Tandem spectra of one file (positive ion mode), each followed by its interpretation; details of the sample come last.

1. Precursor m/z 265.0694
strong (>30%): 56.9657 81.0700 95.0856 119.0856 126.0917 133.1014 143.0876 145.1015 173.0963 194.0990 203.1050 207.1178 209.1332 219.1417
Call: Low-mass fragments fit 119.0856 C9H11+, 95.0856 C7H11+, 81.0700 C6H9+. Observed at 170 s.

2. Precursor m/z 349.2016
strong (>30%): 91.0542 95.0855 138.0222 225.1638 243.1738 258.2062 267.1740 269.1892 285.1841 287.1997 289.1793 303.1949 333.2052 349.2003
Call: Precursor loses CH2O2 to 303.1949, C2H4O2 to 289.1793, CH2O2 + H2O to 285.1841. Low-mass fragments fit 95.0855 C7H11+, 91.0542 C7H7+. Commonly read as 91.0542 (benzyl or tropylium), though other structures fit. Observed at 171 s.

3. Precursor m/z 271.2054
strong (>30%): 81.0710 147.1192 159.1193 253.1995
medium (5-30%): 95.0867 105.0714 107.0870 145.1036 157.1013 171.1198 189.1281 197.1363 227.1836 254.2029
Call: Low-mass fragments fit 157.1013 C12H13+, 81.0710 C6H9+. Observed at 171 s.

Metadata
Sample origin: Mus musculus
Acquired on: Q-Exactive
Preparation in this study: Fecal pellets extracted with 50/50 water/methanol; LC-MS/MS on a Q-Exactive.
This injection: treatment: room air control; medium: high-fat diet; time: collection 2; extract: 50/50 water/methanol; genotype: LDLR knockout; cage: 4; setting: On counter; material: feces; latitude and longitude as deposited: 32.84 N, 117.26 W; dose: 8 weeks
Title: Mouse Fecal Metabolites
Accession: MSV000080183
